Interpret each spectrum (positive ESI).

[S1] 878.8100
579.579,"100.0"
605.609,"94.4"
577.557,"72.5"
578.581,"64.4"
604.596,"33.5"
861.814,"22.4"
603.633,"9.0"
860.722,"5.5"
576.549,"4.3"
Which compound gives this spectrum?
Tentative composition C55H108NO6+. A better scan would help confirm this. tR 4432 s.

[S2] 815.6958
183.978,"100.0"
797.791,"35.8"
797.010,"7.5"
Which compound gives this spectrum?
Tentative composition C47H96N2O6P+. tR 4421 s.

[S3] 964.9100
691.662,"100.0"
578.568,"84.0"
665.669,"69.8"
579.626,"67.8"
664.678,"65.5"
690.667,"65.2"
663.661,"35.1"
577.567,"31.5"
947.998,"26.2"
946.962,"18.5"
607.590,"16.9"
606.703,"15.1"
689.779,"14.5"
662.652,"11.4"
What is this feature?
Tentative composition C61H120NO6+. The selected precursor is its M+2 isotope peak. tR 4408 s.

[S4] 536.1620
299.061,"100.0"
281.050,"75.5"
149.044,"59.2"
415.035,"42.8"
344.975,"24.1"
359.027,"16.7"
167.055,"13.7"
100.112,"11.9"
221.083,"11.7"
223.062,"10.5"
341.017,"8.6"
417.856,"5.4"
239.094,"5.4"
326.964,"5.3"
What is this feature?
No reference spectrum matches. Formula: undetermined. Low-mass fragments fit 149.044 C5H9O5+, 100.112 C6H14N+. tR 4452 s.

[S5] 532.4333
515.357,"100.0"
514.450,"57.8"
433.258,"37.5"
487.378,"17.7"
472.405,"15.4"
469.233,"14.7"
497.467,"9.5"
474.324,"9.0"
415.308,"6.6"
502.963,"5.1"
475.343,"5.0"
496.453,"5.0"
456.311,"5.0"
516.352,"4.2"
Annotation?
Tentative composition C33H58NO4+. A better scan would help confirm this. Much of the strong signal is not assigned to this ion. tR 4457 s.

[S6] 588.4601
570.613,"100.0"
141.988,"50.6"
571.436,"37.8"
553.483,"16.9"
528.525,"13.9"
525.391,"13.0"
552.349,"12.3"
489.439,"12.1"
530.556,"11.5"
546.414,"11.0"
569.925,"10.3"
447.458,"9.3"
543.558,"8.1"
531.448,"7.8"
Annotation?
Tentative composition C36H62NO5+. A better scan would help confirm this. tR 4417 s.

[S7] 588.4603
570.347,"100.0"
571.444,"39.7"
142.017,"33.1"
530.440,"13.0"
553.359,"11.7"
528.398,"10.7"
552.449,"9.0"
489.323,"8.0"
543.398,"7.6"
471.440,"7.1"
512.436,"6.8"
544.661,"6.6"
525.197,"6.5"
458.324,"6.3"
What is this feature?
Tentative composition C36H62NO5+. A better scan would help confirm this. Much of the strong signal is not assigned to this ion. tR 4481 s.

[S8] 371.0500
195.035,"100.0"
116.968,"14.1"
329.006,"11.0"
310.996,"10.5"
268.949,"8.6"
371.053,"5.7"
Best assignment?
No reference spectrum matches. Ranked ion formulas (unconfirmed): C15H16FN2O4S2+ (score 0.33, explains 89%). tR 4445 s.

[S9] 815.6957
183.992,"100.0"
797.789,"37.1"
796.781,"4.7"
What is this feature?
A weak lead: SM 42:1;O2, C47H95N2O6P, [M+H]+. tR 4488 s.
Peak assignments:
- 183.992 C7H5O4P+•

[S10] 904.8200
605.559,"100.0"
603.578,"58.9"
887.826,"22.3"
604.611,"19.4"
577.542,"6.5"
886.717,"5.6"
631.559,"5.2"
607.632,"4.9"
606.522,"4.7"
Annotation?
Tentative composition C57H108NO6+. The selected precursor is its M+2 isotope peak. tR 4493 s.

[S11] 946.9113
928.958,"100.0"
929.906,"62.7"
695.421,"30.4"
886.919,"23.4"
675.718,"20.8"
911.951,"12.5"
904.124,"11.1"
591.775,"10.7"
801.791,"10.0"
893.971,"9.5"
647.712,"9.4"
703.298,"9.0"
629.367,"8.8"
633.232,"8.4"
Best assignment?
Tentative composition C61H120NO5+. tR 4431 s.

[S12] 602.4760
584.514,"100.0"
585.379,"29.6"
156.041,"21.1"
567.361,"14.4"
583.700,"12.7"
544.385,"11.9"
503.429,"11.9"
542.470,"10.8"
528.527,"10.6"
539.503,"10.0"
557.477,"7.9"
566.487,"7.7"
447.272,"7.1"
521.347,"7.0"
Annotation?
Tentative composition C37H64NO5+. A better scan would help confirm this. tR 4484 s.

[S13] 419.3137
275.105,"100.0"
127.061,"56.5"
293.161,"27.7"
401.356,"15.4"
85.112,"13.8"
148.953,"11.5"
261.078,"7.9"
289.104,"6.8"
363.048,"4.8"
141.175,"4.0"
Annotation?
Ion formula C26H43O4+; adduct and structure open. A better scan would help confirm this. Much of the strong signal is not assigned to this ion. tR 4412 s.

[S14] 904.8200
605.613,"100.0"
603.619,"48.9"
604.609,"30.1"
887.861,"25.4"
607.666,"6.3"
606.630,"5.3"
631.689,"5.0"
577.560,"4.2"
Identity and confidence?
Tentative composition C57H108NO6+. The selected precursor is its M+2 isotope peak. tR 4423 s.

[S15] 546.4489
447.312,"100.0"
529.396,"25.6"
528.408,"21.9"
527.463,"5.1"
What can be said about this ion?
Tentative composition C34H60NO4+. A better scan would help confirm this. Much of the strong signal is not assigned to this ion. tR 4460 s.

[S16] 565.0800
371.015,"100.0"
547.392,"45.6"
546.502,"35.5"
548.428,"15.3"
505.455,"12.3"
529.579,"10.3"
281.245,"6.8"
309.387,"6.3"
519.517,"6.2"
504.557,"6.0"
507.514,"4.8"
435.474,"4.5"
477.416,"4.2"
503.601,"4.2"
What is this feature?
[M+H]+ of C16H26N2O16P2; a weak lead is dTDP-D-glucose, Cc1cn(C2CC(O)C(COP(=O)(O)OP(=O)(O)OC3OC(CO)C(O)C(O)C3O)O2)c(=O)[nH]c1=O or something close to it. tR 4414 s.

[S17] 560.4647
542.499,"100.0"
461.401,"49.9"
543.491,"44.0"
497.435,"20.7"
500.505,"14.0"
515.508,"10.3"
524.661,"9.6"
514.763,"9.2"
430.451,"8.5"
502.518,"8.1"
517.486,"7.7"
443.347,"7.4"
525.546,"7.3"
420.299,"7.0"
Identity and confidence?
Ion formula C35H62NO4+; adduct and structure open. A better scan would help confirm this. tR 4437 s.

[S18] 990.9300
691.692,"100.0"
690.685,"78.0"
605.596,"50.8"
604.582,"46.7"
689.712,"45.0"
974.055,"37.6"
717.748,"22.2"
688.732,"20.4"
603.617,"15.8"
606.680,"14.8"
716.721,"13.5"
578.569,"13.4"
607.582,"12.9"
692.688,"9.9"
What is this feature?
Tentative composition C63H122NO6+. The selected precursor is its M+2 isotope peak. tR 4406 s.

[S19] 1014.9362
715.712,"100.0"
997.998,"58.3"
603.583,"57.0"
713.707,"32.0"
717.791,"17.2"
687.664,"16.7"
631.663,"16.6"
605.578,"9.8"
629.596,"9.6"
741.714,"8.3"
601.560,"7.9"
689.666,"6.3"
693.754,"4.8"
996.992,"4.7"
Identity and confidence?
Tentative composition C65H124NO6+. tR 4403 s.

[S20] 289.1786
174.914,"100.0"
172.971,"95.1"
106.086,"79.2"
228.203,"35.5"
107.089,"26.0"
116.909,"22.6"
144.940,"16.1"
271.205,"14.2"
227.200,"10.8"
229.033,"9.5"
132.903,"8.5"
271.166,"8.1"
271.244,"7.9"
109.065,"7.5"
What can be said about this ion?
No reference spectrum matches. Formula: undetermined. Low-mass fragments fit 109.065 C7H9O+. tR 4433 s.

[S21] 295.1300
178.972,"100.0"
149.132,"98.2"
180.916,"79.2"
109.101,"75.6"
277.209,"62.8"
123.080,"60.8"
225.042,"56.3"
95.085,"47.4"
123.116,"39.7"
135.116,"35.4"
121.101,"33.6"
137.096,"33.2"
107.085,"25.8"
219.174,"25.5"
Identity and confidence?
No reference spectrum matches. Formula: undetermined. Low-mass fragments fit 149.132 C11H17+, 137.096 C9H13O+, 135.116 C10H15+, 123.116 C9H15+, 123.080 C8H11O+, 121.101 C9H13+, 109.101 C8H13+, 107.085 C8H11+, 95.085 C7H11+. tR 4439 s.

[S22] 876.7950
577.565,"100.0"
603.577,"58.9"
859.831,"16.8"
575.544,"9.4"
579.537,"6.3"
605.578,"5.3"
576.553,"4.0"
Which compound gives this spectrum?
Ion formula C55H106NO6+; adduct and structure open. A better scan would help confirm this. tR 4495 s.

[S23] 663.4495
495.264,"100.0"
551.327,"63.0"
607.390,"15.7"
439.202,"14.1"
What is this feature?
[M+H]+ of C42H63O4P, probably Tris(2,4-di-tert-butylphenyl)phosphate, CC(C)(C)c1ccc(OP(=O)(Oc2ccc(C(C)(C)C)cc2C(C)(C)C)Oc2ccc(C(C)(C)C)cc2C(C)(C)C)c(C(C)(C)C)c1. tR 4462 s.
Chance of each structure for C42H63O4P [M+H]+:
- 0.80 Tris(2,4-di-tert-butylphenyl)phosphate, CC(C)(C)c1ccc(OP(=O)(Oc2ccc(C(C)(C)C)cc2C(C)(C)C)Oc2ccc(C(C)(C)C)cc2C(C)(C)C)c(C(C)(C)C)c1
- 0.04 tris(3,5-ditert-butylphenyl) phosphate, CC(C)(C)c1cc(OP(=O)(Oc2cc(C(C)(C)C)cc(C(C)(C)C)c2)Oc2cc(C(C)(C)C)cc(C(C)(C)C)c2)cc(C(C)(C)C)c1
- 0.16 none of these
Peak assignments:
- 607.390 C38H56O4P+ (loss of C4H8)
- 551.327 C34H48O4P+
- 495.264 C30H40O4P+
- 439.202 C26H32O4P+

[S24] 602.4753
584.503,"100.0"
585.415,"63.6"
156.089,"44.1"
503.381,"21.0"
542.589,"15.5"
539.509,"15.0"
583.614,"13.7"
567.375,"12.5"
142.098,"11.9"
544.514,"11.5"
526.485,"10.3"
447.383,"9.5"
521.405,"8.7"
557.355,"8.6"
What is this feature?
Tentative composition C37H64NO5+. A better scan would help confirm this. tR 4418 s.

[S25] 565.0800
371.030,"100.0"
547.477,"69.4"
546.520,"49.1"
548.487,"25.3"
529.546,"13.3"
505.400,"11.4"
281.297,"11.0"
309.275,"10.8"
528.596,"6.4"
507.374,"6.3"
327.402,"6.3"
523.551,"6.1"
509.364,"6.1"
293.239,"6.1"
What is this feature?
Tentative composition C16H27N2O16P2+. Much of the strong signal is not assigned to this ion. tR 4483 s.

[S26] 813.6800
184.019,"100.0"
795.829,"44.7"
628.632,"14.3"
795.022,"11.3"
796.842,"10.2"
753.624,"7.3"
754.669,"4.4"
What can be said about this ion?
Tentative composition C47H94N2O6P+. A better scan would help confirm this. tR 4499 s.

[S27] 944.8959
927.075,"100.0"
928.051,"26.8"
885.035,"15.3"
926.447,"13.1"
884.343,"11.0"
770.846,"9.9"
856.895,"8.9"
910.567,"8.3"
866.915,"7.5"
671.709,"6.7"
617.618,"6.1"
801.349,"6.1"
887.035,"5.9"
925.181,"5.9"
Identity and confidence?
Tentative composition C61H118NO5+. A better scan would help confirm this. tR 4401 s.

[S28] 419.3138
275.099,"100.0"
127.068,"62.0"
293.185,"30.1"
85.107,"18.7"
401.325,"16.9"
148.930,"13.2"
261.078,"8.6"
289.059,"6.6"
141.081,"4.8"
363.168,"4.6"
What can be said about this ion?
Ion formula C26H43O4+; adduct and structure open. A better scan would help confirm this. Much of the strong signal is not assigned to this ion. tR 4480 s.

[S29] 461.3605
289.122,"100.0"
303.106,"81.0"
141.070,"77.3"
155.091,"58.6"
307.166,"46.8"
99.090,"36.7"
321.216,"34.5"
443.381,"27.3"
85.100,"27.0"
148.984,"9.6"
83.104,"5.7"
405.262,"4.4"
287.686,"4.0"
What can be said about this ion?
Ion formula C29H49O4+; adduct and structure open. A better scan would help confirm this. Much of the strong signal is not assigned to this ion. tR 4460 s.

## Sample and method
Organism or sample type: Mus musculus
Acquired on: LTQ Orbitrap Velos
Time: 4 days
Treatment: mock infection (PBS)
Material: lung
Method: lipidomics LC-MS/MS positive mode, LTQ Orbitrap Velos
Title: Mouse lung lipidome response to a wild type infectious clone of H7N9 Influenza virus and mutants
Keywords: omics, lipidomics, H7N9
Accession: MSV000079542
